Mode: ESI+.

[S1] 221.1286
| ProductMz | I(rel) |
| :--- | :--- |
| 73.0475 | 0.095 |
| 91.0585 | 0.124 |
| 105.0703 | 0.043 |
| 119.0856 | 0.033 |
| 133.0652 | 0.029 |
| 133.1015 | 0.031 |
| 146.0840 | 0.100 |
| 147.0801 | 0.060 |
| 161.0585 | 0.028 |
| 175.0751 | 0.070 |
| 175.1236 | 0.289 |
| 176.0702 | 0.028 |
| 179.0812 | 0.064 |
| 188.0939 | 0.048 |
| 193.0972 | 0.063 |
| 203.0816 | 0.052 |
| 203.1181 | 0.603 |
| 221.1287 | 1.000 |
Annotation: Losses from the precursor: H2O to 203.1181, C2H4 to 193.0972, C3H6 to 179.0812, CH2O2 to 175.1236. Peaks explained: 203.1181 C12H15N2O+, 175.1236 C11H15N2+. Ion C12H17N2O2+, likely [M+H]+ of C12H16N2O2; structure open. (p = 0.84). tR 94 s.

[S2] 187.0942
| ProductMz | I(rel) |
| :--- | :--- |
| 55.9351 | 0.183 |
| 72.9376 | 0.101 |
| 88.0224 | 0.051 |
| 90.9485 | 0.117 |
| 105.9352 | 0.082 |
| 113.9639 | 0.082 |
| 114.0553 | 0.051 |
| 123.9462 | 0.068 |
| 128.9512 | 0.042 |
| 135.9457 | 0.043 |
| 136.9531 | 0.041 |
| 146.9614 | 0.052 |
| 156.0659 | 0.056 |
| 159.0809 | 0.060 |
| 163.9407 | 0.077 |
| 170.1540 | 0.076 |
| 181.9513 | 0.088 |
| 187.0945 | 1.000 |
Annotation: By mass alone: 156.0659 C7H10NO3+, 114.0553 C5H8NO2+. Formula: undetermined. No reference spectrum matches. tR 92 s.

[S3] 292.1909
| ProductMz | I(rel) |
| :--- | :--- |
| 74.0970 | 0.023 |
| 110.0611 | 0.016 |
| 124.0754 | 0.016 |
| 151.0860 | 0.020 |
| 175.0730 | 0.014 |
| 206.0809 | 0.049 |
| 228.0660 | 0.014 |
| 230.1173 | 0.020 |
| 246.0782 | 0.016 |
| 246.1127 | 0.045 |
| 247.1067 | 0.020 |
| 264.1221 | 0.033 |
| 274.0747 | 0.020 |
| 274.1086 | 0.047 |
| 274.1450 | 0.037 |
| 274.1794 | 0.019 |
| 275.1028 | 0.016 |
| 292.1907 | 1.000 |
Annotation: Tentative composition C17H26NO3+. A better scan would help confirm this. tR 95 s.

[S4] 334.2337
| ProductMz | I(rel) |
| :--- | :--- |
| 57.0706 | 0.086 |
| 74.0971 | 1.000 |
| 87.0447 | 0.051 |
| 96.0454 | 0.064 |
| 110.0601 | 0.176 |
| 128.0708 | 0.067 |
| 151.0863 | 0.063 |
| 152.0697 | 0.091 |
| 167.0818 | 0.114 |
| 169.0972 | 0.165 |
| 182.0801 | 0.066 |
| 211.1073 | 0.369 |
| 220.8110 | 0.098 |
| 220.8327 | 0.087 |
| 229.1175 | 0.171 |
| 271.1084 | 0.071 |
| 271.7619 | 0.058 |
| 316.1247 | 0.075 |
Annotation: By mass alone: 128.0708 C6H10NO2+, 110.0601 C6H8NO+, 87.0447 C4H7O2+, 74.0971 C4H12N+. Formula: undetermined. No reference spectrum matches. tR 93 s.

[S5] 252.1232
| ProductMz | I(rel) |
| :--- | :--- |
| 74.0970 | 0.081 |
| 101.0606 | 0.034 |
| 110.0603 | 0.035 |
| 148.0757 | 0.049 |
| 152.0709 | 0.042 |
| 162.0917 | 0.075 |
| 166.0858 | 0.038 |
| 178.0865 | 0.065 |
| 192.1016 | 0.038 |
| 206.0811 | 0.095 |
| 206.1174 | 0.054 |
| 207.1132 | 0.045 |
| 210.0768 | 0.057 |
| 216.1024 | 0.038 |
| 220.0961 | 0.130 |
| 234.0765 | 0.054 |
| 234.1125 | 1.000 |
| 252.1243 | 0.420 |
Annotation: Losses from the precursor: H2O to 234.1125. Main product ions: 234.1125 C13H16NO3+, 206.0811 C11H12NO3+. Ion C13H18NO4+, likely [M+H]+ of C13H17NO4; structure open. (p = 0.89). tR 93 s.

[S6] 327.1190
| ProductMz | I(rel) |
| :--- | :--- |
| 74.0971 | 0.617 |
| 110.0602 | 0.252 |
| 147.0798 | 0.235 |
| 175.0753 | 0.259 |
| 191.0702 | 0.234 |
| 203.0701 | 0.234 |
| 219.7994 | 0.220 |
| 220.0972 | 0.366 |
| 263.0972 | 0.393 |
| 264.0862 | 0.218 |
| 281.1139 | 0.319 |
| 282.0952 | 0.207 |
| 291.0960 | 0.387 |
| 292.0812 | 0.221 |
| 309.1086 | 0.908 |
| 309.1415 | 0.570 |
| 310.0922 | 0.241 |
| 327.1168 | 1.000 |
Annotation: Losses from the precursor: NH3 to 310.0922, H2O to 309.1086, CH2O2 to 281.1139. By mass alone: 110.0602 C6H8NO+, 74.0971 C4H12N+. Formula: undetermined. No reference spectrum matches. tR 95 s.

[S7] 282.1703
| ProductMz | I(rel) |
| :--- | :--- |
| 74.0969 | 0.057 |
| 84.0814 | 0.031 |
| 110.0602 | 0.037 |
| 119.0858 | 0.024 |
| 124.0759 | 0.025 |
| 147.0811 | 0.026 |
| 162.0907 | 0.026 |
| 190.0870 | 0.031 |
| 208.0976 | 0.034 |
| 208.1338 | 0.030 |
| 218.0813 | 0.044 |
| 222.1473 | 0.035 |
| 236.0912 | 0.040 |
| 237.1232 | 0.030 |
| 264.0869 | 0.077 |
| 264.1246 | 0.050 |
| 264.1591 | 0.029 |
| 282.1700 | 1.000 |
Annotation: Assigned ions: 208.0976 C11H14NO3+, 110.0602 C6H8NO+, 84.0814 C5H10N+, 74.0969 C4H12N+. Ion C15H24NO4+, likely [M+H]+ of C15H23NO4; structure open. tR 91 s.

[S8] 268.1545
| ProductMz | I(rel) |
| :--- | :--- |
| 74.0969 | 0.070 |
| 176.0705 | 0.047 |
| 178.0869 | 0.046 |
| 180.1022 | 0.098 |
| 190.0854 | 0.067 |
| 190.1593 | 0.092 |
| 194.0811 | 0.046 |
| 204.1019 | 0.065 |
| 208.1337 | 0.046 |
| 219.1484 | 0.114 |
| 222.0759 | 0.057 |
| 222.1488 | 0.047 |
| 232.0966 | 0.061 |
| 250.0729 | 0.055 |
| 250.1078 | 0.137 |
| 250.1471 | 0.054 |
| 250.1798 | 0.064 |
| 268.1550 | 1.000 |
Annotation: Losses from the precursor: CH2O2 to 222.1488, C2H4O2 to 208.1337. Main product ions: 204.1019 C12H14NO2+, 190.1593 C13H20N+, 180.1022 C10H14NO2+, 74.0969 C4H12N+. Ion C14H22NO4+, likely [M+H]+ of C14H21NO4; structure open. (p = 0.87). tR 96 s.
Candidates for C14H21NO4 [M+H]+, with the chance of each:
  3,5-diethoxycarbonyl-1,4-dihydrocollidine, CCOC(=O)C1=C(C)NC(C)=C(C(=O)OCC)C1C (46%)
  CCOC(=O)CCc1c(C)[nH]c(C(=O)OCC)c1C (5%)
  other (49%)

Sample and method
Source given for the study: environmental samples
Instrument: Q Exactive HF
Preparation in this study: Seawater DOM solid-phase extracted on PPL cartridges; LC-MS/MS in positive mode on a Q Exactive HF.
Extract: PPL solid-phase extraction
Material: seawater dissolved organic matter
Method: LC-MS/MS positive mode, Q Exactive HF
Setting: incubation experiment E2
Study: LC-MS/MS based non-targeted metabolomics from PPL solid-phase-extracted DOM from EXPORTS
